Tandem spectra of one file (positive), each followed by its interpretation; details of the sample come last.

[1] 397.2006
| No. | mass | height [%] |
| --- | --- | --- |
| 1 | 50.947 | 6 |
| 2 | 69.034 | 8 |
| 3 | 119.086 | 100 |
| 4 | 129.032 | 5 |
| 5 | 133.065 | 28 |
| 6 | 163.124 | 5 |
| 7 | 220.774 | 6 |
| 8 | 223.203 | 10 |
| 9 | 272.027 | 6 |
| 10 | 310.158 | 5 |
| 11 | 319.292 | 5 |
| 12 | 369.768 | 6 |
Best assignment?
Formula candidates: C24H29O5+, score 0.73. If right, neutral C24H28O5, [M+H]+. Assuming C24H29O5+: assigned ions: 133.065 C9H9O+, 119.086 C9H11+, 69.034 C4H5O+. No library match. RT 301 s.

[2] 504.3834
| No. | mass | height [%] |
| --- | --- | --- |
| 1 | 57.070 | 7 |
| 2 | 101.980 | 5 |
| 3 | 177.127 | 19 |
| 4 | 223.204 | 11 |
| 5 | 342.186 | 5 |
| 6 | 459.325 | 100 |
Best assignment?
Losses from the precursor: C2H7N to 459.325. Formula candidates: C34H50NO2+, score 0.83. Assuming C34H50NO2+: assigned ions: 459.325 C32H43O2+, 177.127 C12H17O+, 57.070 C4H9+. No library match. RT 311 s.

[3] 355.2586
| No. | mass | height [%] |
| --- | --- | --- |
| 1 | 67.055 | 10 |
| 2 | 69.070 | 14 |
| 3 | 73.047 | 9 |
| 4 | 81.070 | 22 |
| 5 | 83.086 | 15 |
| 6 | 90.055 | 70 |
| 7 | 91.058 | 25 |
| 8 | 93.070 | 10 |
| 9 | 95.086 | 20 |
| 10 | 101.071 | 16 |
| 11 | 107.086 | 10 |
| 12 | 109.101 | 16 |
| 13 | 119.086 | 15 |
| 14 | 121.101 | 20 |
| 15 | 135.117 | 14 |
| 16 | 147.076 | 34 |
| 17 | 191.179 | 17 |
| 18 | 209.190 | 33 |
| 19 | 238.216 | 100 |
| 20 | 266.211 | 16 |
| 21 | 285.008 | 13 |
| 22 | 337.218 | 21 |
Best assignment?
Likely formula C19H34N2O4 ([M+H]+, ion C19H35N2O4+). Class: Carboxylic acids and derivatives. RT 313 s.
Candidates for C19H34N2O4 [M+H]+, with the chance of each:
CCCCC=CCCCCCCCC(=O)NCC(=O)NC(C)C(=O)O (in silico) 0.22
none of these 0.78
Peaks:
67.055: C5H7+
69.070: C5H9+
81.070: C6H9+
83.086: C6H11+
90.055: C3H8NO2+
93.070: C7H9+
95.086: C7H11+
101.071: C4H9N2O+
107.086: C8H11+
109.101: C8H13+
119.086: C9H11+
121.101: C9H13+
135.117: C10H15+
147.076: C5H11N2O3+
191.179: C14H23+
209.190: C14H25O+
238.216: C15H28NO+
266.211: C16H28NO2+

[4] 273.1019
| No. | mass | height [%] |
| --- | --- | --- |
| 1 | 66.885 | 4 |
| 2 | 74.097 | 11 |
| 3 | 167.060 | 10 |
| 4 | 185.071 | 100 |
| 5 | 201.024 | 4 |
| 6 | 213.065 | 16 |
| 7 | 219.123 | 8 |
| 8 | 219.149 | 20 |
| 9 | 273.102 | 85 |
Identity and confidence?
Tentatively phenyl(9H-pyrido[3,4-b]indol-1-yl)methanone, O=C(c1ccccc1)c1nccc2c1[nH]c1ccccc12 (C18H12N2O, [M+H]+). RT 313 s.
Candidates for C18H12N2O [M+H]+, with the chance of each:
phenyl(9H-pyrido[3,4-b]indol-1-yl)methanone, O=C(c1ccccc1)c1nccc2c1[nH]c1ccccc12 0.68
none of these 0.32
Peaks:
167.060: C11H7N2+
185.071: C11H9N2O+
273.102: precursor

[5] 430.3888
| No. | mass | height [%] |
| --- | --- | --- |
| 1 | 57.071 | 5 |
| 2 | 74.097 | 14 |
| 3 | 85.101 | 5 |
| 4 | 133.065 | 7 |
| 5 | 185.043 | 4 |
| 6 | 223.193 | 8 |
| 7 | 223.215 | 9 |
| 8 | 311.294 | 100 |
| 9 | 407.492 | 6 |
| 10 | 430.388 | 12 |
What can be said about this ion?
Ion formula probably C25H52NO4+. RT 322 s.
Peaks:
74.097: C4H12N+
85.101: C6H13+
133.065: C9H9O+
311.294: C20H39O2+
430.388: precursor

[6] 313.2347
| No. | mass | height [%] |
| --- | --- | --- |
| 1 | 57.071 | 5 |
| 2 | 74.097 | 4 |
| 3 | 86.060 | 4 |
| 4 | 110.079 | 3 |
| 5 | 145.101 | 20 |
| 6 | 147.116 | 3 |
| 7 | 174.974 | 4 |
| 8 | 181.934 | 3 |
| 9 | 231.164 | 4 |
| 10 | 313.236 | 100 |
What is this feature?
Small ions: 86.060 C4H8NO+, 74.097 C4H12N+. No confident formula. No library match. RT 324 s.

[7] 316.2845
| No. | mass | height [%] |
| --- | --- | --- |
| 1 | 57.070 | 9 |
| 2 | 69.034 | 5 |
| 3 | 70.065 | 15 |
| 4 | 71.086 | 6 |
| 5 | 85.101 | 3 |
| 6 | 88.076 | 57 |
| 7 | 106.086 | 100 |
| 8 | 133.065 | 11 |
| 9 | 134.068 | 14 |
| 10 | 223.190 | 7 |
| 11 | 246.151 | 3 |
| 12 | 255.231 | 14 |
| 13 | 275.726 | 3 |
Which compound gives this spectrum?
[M+H]+ of C18H37NO3; probably N,N-bis(2-hydroxyethyl)tetradecanamide, CCCCCCCCCCCCCC(=O)N(CCO)CCO or a near isomer. Class: Fatty Acyls. RT 327 s.
Candidates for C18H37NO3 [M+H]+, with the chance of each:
N,N-bis(2-hydroxyethyl)tetradecanamide, CCCCCCCCCCCCCC(=O)N(CCO)CCO 0.71
none of these 0.29
Peaks:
57.070: C4H9+
69.034: C4H5O+
70.065: C4H8N+
71.086: C5H11+
88.076: C4H10NO+
106.086: C4H12NO2+
255.231: C16H31O2+

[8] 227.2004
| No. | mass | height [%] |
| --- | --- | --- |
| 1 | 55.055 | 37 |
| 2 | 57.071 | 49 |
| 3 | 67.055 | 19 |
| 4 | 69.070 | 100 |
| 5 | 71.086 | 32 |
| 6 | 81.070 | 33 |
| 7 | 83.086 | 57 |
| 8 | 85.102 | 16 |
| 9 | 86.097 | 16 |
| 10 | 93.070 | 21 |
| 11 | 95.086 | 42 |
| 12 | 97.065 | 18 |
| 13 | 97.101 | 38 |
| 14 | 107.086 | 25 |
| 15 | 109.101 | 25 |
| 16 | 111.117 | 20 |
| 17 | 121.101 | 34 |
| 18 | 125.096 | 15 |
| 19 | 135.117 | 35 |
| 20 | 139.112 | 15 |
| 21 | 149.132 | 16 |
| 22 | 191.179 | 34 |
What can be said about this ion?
Losses from the precursor: 2 H2O to 191.179. Small ions: 139.112 C9H15O+, 125.096 C8H13O+, 111.117 C8H15+, 109.101 C8H13+, 97.101 C7H13+, 97.065 C6H9O+, 95.086 C7H11+, 85.102 C6H13+, 83.086 C6H11+, 81.070 C6H9+, 71.086 C5H11+. No confident formula. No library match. RT 328 s.

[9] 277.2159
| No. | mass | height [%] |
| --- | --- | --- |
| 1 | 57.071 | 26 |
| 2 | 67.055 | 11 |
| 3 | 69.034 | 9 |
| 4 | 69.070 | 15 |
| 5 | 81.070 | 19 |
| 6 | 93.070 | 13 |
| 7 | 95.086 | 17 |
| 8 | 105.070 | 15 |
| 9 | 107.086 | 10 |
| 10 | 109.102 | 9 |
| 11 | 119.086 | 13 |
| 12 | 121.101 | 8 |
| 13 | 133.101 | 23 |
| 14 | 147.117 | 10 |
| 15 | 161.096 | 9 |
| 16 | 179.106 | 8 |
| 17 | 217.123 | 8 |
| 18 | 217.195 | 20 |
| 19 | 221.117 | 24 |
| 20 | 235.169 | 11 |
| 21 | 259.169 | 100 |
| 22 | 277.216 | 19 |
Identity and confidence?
The ion is C18H29O2+. RT 332 s.
Peaks:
57.071: C4H9+
67.055: C5H7+
69.034: C4H5O+
69.070: C5H9+
81.070: C6H9+
93.070: C7H9+
95.086: C7H11+
105.070: C8H9+
107.086: C8H11+
109.102: C8H13+
119.086: C9H11+
121.101: C9H13+
133.101: C10H13+
147.117: C11H15+
161.096: C11H13O+
179.106: C11H15O2+
217.195: C16H25+
235.169: C15H23O2+
277.216: precursor

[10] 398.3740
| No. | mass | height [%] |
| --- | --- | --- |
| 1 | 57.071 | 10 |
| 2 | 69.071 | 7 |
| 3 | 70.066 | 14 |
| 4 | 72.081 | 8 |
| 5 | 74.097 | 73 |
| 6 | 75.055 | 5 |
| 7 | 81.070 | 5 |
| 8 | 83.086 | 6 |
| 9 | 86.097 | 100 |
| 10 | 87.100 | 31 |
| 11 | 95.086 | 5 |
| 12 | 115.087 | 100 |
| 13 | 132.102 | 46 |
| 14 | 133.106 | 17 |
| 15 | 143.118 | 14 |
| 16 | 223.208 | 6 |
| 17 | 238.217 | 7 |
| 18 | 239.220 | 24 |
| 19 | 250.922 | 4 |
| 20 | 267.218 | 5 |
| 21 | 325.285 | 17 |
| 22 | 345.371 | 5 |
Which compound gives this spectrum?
Small ions: 143.118 C7H15N2O+, 132.102 C6H14NO2+, 115.087 C5H11N2O+, 86.097 C5H12N+, 83.086 C6H11+, 72.081 C4H10N+. Possible markers: 86.097 (leucine or isoleucine immonium). No confident formula. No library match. RT 333 s.

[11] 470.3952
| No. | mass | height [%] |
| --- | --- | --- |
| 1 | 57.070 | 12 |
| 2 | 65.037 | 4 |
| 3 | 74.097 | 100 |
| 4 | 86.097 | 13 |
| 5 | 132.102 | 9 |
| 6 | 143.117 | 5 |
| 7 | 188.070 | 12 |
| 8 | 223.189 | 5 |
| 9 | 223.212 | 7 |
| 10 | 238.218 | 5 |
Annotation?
Small ions: 132.102 C6H14NO2+, 86.097 C5H12N+. No confident formula. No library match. RT 334 s.

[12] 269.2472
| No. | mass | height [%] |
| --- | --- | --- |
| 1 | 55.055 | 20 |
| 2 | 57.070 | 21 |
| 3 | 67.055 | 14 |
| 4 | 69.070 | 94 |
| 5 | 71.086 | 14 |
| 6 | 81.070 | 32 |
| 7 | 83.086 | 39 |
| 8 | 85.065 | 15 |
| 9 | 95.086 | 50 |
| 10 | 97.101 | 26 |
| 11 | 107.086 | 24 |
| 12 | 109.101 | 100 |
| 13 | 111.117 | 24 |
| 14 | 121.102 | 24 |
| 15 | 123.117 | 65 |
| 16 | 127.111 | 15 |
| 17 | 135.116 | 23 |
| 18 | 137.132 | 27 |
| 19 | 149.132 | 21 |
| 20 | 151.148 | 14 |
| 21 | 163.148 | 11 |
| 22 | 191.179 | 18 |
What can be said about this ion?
Likely formula C17H32O2 ([M+H]+, ion C17H33O2+). RT 337 s.
Candidates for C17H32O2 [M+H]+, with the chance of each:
CC(O)CC1C(C)(O)CCC2C(C)(C)CCCC21C 0.16
none of these 0.84
Peaks:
55.055: C4H7+
57.070: C4H9+
67.055: C5H7+
69.070: C5H9+
71.086: C5H11+
81.070: C6H9+
83.086: C6H11+
85.065: C5H9O+
95.086: C7H11+
97.101: C7H13+
107.086: C8H11+
109.101: C8H13+
111.117: C8H15+
121.102: C9H13+
123.117: C9H15+
127.111: C8H15O+
135.116: C10H15+
137.132: C10H17+
151.148: C11H19+
191.179: C14H23+

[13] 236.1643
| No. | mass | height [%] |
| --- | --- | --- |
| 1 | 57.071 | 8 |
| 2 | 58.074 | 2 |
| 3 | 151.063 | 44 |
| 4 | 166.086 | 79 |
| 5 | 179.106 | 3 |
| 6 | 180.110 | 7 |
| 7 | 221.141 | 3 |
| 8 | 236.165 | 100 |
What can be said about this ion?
Tentatively Padimate A, CCCCCOC(=O)c1ccc(N(C)C)cc1 (C14H21NO2, [M+H]+). Class: Benzene and substituted derivatives. RT 337 s.
Candidates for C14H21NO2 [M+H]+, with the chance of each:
Padimate A, CCCCCOC(=O)c1ccc(N(C)C)cc1 0.77
3-methylbutyl 3-(dimethylamino)benzoate, CC(C)CCOC(=O)c1cccc(N(C)C)c1 0.04
none of these 0.19
Peaks:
57.071: C4H9+
151.063: C8H9NO2+•
166.086: C9H12NO2+
236.165: precursor

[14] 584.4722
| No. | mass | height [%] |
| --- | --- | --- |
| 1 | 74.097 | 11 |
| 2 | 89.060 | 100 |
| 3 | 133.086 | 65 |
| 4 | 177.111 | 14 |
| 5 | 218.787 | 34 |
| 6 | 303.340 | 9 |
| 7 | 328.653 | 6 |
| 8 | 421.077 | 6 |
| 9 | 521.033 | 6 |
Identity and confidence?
[M+NH4]+ of C30H62O9; a weak lead is CCCCCCCCCCCCCCOCCOCCOCCOCCOCCOCCOCCOCCO or something close to it. Class: Organooxygen compounds. RT 340 s.
Candidates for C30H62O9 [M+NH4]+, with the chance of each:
CCCCCCCCCCCCCCOCCOCCOCCOCCOCCOCCOCCOCCO 0.57
none of these 0.43
Peaks:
89.060: C4H9O2+
133.086: C6H13O3+
177.111: C8H17O4+

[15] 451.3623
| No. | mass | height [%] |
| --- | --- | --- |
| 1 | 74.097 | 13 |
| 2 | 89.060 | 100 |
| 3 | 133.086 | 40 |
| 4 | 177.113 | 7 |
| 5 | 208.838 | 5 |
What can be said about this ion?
[M+H]+ of C24H50O7; a weak lead is Hexaethylene glycol monododecyl ether, CCCCCCCCCCCCOCCOCCOCCOCCOCCOCCO or something close to it. Class: Organooxygen compounds. RT 341 s.
Candidates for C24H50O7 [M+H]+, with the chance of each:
Hexaethylene glycol monododecyl ether, CCCCCCCCCCCCOCCOCCOCCOCCOCCOCCO 0.62
none of these 0.38

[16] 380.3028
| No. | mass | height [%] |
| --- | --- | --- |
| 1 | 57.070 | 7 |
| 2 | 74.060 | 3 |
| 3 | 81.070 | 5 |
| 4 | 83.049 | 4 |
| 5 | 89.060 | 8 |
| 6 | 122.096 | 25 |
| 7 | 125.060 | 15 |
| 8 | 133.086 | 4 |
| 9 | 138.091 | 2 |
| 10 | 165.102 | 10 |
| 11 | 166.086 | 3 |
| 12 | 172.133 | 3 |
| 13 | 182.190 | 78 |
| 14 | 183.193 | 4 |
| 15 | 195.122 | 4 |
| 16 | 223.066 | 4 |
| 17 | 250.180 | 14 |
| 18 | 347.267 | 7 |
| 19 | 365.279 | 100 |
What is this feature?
Small ions: 165.102 C9H13N2O+, 125.060 C7H9O2+, 122.096 C8H12N+, 89.060 C4H9O2+, 81.070 C6H9+, 57.070 C4H9+. No confident formula. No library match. RT 342 s.

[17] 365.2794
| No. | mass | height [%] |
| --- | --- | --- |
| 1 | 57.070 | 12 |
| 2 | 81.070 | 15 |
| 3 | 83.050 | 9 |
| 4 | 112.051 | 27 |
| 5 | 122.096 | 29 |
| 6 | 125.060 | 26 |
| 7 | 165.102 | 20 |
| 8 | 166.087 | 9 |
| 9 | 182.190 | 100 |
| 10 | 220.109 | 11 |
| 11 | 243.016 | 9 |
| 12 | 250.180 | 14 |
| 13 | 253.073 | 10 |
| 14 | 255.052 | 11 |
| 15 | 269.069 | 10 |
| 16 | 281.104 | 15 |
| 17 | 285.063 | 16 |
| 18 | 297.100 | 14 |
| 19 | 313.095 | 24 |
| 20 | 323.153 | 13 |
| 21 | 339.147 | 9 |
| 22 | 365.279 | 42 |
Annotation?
Small ions: 166.087 C9H12NO2+, 165.102 C9H13N2O+, 125.060 C7H9O2+, 122.096 C8H12N+, 112.051 C4H6N3O+, 81.070 C6H9+. Formula candidates: C21H37N2O3+, score 0.43. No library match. RT 343 s.

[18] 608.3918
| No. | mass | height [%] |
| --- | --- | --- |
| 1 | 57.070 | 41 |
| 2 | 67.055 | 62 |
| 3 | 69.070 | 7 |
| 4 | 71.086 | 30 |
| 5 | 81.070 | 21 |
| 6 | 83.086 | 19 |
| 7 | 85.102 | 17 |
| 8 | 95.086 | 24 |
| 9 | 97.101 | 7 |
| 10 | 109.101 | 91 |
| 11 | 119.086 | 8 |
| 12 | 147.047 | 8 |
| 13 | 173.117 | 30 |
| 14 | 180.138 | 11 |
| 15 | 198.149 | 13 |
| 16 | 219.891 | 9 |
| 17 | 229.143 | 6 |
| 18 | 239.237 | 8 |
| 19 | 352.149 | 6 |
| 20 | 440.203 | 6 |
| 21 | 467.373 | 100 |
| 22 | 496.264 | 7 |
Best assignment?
A weak lead: PE 25:1;O, C30H58NO9P, [M+H]+. RT 345 s.
Peaks:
57.070: C4H9+
67.055: C5H7+
69.070: C5H9+
71.086: C5H11+
81.070: C6H9+
83.086: C6H11+
85.102: C6H13+
95.086: C7H11+
97.101: C7H13+
109.101: C8H13+
119.086: C9H11+
173.117: C9H17O3+
180.138: C11H18NO+
198.149: C11H20NO2+
229.143: C12H21O4+
239.237: C16H31O+
467.373: C28H51O5+

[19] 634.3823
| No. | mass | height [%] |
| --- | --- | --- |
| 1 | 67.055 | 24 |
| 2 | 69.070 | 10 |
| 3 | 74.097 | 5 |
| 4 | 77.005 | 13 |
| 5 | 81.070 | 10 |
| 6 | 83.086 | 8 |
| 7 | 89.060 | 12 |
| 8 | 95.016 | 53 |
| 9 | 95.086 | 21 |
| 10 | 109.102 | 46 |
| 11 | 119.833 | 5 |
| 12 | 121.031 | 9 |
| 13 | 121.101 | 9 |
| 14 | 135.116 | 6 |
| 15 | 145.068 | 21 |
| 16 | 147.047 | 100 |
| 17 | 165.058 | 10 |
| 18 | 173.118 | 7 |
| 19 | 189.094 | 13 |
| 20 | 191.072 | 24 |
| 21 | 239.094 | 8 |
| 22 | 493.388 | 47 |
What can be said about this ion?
Small ions: 173.118 C9H17O3+, 121.101 C9H13+, 109.102 C8H13+, 95.086 C7H11+, 89.060 C4H9O2+, 83.086 C6H11+, 81.070 C6H9+, 74.097 C4H12N+, 69.070 C5H9+, 67.055 C5H7+. No confident formula. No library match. RT 346 s.

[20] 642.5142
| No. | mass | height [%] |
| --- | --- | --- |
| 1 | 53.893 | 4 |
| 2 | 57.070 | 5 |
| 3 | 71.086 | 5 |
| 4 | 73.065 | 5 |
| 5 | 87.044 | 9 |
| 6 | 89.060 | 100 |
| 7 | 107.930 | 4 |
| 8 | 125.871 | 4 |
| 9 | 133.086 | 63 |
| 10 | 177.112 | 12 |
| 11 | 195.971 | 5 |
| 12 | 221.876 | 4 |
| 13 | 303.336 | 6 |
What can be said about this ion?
Likely formula C33H68O10 ([M+NH4]+, ion C33H72NO10+). RT 346 s.
Candidates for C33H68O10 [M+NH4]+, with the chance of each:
CCCCCCCCCCCCCCCOCCOCCOCCOCCOCCOCCOCCOCCOCCO 0.46
CCCCCCCCCCCCCC(C)OCCOCCOCCOCCOCCOCCOCCOCCOCCO (in silico) 0.03
none of these 0.51
Peaks:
57.070: C4H9+
71.086: C5H11+
73.065: C4H9O+
87.044: C4H7O2+
89.060: C4H9O2+
133.086: C6H13O3+
177.112: C8H17O4+

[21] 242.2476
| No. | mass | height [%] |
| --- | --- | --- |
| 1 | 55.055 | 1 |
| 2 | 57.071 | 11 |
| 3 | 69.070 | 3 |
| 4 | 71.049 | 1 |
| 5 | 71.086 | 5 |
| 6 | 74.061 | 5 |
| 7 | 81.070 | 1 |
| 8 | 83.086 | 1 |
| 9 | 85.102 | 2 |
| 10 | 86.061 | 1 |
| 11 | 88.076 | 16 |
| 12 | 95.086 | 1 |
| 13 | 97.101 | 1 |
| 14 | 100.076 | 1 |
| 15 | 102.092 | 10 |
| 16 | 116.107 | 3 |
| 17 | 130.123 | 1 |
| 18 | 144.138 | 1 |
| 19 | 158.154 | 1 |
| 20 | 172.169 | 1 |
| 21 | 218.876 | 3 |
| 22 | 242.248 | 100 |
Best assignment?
[M+H]+ of C15H31NO; a weak lead is Pentadecanamide, CCCCCCCCCCCCCCC(N)=O or something close to it. Class: Fatty Acyls. RT 347 s.
Candidates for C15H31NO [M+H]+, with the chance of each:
Pentadecanamide, CCCCCCCCCCCCCCC(N)=O 0.29
none of these 0.71
Peaks:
55.055: C4H7+
57.071: C4H9+
69.070: C5H9+
71.049: C4H7O+
71.086: C5H11+
74.061: C3H8NO+
81.070: C6H9+
83.086: C6H11+
85.102: C6H13+
86.061: C4H8NO+
88.076: C4H10NO+
95.086: C7H11+
97.101: C7H13+
100.076: C5H10NO+
102.092: C5H12NO+
116.107: C6H14NO+
130.123: C7H16NO+
144.138: C8H18NO+
158.154: C9H20NO+
172.169: C10H22NO+
242.248: precursor

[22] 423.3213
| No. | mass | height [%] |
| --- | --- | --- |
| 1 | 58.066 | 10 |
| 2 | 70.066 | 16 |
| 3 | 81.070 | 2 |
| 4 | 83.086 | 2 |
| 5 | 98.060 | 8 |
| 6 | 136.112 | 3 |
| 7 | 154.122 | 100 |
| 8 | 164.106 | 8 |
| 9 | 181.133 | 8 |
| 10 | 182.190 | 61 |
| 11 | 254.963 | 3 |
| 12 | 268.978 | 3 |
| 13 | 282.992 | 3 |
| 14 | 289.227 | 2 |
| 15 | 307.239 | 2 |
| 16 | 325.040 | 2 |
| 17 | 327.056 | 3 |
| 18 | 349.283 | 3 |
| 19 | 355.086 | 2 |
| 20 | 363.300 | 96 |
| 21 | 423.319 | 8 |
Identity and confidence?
Ion formula probably C24H43N2O4+. RT 352 s.
Peaks:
58.066: C3H8N+
70.066: C4H8N+
98.060: C5H8NO+
154.122: C9H16NO+
164.106: C10H14NO+
181.133: C10H17N2O+
182.190: C12H24N+
363.300: C22H39N2O2+
423.319: precursor

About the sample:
Organism or sample type: Pseudomonas donghuensis
Mass spectrometer: Q Exactive HF
Strain: SVBP6
Project: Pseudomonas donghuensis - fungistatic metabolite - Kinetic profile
